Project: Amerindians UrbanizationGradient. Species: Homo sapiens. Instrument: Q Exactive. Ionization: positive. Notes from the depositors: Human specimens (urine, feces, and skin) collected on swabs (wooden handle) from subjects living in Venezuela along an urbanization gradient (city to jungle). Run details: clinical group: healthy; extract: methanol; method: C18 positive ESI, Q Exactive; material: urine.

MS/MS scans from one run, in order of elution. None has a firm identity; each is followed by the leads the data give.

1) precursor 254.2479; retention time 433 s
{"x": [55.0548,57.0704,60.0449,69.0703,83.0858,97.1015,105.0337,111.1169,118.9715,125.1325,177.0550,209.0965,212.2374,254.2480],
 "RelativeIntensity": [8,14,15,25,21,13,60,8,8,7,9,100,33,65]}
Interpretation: Ion formula C16H32NO+; adduct and structure open. This scan alone may not settle the call.

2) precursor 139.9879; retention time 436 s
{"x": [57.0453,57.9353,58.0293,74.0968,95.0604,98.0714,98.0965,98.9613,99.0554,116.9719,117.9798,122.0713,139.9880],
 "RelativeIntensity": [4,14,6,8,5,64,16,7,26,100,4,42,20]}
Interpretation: Likely inorganic or metal-containing ion. This scan alone may not settle the call. Confidence 0.78.

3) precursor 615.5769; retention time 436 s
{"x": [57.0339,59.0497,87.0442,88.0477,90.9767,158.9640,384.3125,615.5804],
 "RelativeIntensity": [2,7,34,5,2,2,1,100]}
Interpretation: C38H76N2NaO2+; most likely C38H76N2O2 as [M+Na]+. No structure assigned. This ion alone may not settle the call. Confidence 0.71.
Peak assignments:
57.0339: C3H5O+
59.0497: C3H7O+
87.0442: C4H7O2+
615.5804: C38H76N2NaO2+ precursor

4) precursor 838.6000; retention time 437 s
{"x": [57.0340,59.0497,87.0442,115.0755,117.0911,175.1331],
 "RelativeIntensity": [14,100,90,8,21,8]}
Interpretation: Best ion formula, uncertain: C45H85NNaO11+. This ion alone may not settle the call. Confidence 0.60.
Peak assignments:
57.0340: C3H5O+
59.0497: C3H7O+
87.0442: C4H7O2+
115.0755: C6H11O2+
117.0911: C6H13O2+
175.1331: C9H19O3+

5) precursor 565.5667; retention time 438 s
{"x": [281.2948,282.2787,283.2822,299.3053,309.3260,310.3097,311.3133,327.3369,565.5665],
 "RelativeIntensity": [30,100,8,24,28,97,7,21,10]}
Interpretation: [M+H]+ of C36H72N2O2; probably N-[2-(hexadecanoylamino)ethyl]octadecanamide, CCCCCCCCCCCCCCCCCC(=O)NCCNC(=O)CCCCCCCCCCCCCCC or a near isomer. Likely class: Fatty Acyls. Confidence 0.73.
Peak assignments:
281.2948: C18H37N2+
282.2787: C18H36NO+
299.3053: C18H39N2O+
309.3260: C20H41N2+
310.3097: C20H40NO+
327.3369: C20H43N2O+
565.5665: C36H73N2O2+ precursor
Ranked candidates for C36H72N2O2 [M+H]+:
N-[2-(hexadecanoylamino)ethyl]octadecanamide, CCCCCCCCCCCCCCCCCC(=O)NCCNC(=O)CCCCCCCCCCCCCCC (0.73)
other (0.27)

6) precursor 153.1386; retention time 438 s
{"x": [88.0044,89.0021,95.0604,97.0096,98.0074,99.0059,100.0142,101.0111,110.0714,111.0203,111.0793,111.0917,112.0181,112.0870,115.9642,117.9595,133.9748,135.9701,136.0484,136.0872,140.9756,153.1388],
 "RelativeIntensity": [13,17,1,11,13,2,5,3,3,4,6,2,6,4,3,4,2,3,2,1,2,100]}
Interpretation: Ion formula C9H17N2+; adduct and structure open. This ion alone may not settle the call.

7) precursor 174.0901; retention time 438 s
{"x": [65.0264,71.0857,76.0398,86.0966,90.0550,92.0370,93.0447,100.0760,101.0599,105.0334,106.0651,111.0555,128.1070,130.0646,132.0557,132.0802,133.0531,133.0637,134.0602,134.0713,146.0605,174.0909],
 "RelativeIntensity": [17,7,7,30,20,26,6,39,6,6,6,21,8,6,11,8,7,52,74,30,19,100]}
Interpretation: Neutral losses: C2H2O to 132.0802. By mass alone: 134.0713 C7H8N3+, 132.0802 C9H10N+, 130.0646 C9H8N+, 106.0651 C7H8N+, 101.0599 C5H9O2+, 100.0760 C5H10NO+, 86.0966 C5H12N+, 71.0857 C5H11+.

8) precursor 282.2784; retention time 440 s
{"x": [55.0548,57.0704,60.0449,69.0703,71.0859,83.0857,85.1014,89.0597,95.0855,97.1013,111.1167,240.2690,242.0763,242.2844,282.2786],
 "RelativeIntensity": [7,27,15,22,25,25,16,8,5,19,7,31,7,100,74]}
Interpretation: Best ion formula, uncertain: C18H36NO+. May be an in-source fragment. Confidence 0.61.
Peak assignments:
55.0548: C4H7+
57.0704: C4H9+
60.0449: C2H6NO+
69.0703: C5H9+
71.0859: C5H11+
83.0857: C6H11+
85.1014: C6H13+
95.0855: C7H11+
97.1013: C7H13+
111.1167: C8H15+
240.2690: C16H34N+ (loss of C2H2O)
282.2786: C18H36NO+ precursor

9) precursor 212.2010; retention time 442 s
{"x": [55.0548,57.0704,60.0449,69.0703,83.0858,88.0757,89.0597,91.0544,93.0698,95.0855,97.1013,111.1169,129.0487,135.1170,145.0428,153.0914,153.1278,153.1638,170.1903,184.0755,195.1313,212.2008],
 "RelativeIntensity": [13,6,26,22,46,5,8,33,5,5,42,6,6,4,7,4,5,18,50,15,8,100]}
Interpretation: Neutral losses: C2H2O to 170.1903, C3H9N to 153.1278. Candidate ion formulas, none certain: C13H26NO+ (score 0.72, explains 78%). If right, neutral C13H25NO, [M+H]+. Assuming C13H26NO+: fragments: 170.1903 C11H24N+, 153.1638 C11H21+, 153.1278 C10H17O+, 135.1170 C10H15+, 111.1169 C8H15+, 97.1013 C7H13+, 95.0855 C7H11+, 93.0698 C7H9+, 91.0544 C7H7+, 88.0757 C4H10NO+, 83.0858 C6H11+, 69.0703 C5H9+, 60.0449 C2H6NO+, 57.0704 C4H9+, 55.0548 C4H7+.

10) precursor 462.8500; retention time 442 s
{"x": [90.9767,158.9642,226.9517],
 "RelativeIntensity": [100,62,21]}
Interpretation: Probably not a sample metabolite as such: salt cluster ion, C4H8O10Cl2Na6K+. Confidence 0.87.

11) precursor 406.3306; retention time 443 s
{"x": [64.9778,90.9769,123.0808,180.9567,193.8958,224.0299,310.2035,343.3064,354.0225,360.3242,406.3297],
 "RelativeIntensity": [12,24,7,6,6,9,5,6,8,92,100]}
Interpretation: Neutral losses: CH2O2 to 360.3242. By mass alone: 123.0808 C8H11O+.

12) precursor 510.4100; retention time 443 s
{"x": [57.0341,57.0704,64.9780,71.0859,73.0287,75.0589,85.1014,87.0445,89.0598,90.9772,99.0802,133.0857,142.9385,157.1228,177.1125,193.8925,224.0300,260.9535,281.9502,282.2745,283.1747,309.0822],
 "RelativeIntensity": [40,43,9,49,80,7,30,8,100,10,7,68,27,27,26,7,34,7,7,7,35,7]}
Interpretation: By mass alone: 157.1228 C9H17O2+, 89.0598 C4H9O2+, 87.0445 C4H7O2+, 85.1014 C6H13+, 73.0287 C3H5O2+, 71.0859 C5H11+, 57.0704 C4H9+, 57.0341 C3H5O+.

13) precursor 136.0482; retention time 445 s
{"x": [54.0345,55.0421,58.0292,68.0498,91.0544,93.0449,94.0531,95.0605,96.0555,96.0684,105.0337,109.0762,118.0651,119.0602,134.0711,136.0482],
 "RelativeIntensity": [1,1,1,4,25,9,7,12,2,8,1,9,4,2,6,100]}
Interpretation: Ion formula C4H7N3NaO+; adduct and structure open. This ion alone may not settle the call.

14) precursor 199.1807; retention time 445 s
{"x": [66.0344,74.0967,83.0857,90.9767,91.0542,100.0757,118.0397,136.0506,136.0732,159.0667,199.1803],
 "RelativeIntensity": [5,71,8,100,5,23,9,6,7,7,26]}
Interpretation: C11H23N2O+; most likely C11H22N2O as [M+H]+. No structure assigned.

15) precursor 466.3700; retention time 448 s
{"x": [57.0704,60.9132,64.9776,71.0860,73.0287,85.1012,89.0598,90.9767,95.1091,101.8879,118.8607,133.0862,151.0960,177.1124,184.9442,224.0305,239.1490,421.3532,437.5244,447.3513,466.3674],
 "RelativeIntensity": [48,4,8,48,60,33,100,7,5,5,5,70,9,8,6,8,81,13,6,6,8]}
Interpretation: By mass alone: 133.0862 C6H13O3+, 89.0598 C4H9O2+, 85.1012 C6H13+, 73.0287 C3H5O2+, 71.0860 C5H11+, 57.0704 C4H9+.

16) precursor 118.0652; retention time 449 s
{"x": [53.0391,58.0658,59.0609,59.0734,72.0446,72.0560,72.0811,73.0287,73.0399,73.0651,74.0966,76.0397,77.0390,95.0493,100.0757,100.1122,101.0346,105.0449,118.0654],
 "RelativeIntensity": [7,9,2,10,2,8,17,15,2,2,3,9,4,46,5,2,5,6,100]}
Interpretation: Ion formula C8H8N+; adduct and structure open.

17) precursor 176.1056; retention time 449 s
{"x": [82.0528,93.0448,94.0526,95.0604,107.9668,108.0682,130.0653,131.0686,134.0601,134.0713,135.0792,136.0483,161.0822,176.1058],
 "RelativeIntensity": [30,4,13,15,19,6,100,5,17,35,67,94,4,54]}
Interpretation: Best ion formula, uncertain: C9H15NNaO+. This ion alone may not settle the call. Much of the strong signal is not assigned to this ion.

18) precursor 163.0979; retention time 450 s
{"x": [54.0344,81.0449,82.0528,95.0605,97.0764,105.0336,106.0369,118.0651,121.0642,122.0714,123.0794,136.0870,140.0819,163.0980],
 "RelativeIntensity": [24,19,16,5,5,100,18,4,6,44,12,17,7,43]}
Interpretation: Ion formula C8H11N4+; adduct and structure open. Confidence 0.97.
Peak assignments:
54.0344: C3H4N+
81.0449: C4H5N2+ (loss of C4H6N2)
95.0605: C5H7N2+ (loss of C3H4N2)
97.0764: C5H9N2+ (loss of C3H2N2)
122.0714: C6H8N3+ (loss of C2H3N)
123.0794: C6H9N3+•
136.0870: C7H10N3+ (loss of HCN)
163.0980: C8H11N4+ precursor

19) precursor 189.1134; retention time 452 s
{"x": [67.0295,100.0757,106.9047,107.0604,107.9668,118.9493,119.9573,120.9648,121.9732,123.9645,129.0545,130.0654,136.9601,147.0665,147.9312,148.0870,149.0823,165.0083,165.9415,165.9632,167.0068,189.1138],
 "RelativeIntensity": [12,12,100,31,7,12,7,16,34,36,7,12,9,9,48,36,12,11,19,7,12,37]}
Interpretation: Best ion formula, uncertain: C10H13N4+. This spectrum alone may not be enough to confirm it. Much of the strong signal is not assigned to this ion.

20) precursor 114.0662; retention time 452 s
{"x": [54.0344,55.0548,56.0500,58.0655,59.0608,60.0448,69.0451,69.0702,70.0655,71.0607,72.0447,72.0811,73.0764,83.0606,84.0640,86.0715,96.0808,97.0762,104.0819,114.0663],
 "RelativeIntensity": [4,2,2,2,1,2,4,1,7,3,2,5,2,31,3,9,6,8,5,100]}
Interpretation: C4H8N3O+; most likely C4H7N3O as [M+H]+. No structure assigned.

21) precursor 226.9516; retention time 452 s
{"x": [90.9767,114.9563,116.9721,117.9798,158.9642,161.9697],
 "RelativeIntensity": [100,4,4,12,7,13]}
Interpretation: Likely inorganic or metal-containing ion. Confidence 0.80.

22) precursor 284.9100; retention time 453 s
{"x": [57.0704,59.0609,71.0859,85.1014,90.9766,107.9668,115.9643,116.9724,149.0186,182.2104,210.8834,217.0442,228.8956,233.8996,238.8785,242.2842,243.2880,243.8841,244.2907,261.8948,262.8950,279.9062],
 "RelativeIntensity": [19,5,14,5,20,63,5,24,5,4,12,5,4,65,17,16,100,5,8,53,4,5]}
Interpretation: Likely inorganic or metal-containing ion. Confidence 0.80.
